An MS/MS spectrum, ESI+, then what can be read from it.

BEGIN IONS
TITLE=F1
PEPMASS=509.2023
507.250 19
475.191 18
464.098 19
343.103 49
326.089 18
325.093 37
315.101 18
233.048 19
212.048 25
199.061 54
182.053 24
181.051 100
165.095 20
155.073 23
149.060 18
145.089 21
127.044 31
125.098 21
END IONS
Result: Best ion formula, uncertain: C25H33O11+. tR 3.4 min.

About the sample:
Organism: Homo sapiens
Instrument: maXis
Study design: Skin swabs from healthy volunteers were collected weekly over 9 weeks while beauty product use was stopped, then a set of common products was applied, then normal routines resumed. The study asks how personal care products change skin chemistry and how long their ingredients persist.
Sample metadata: treatment: no beauty products; time: week 1.5; clinical group: healthy; material: skin swab, Foot; method: C18 positive ESI, maXis Q-TOF
Study: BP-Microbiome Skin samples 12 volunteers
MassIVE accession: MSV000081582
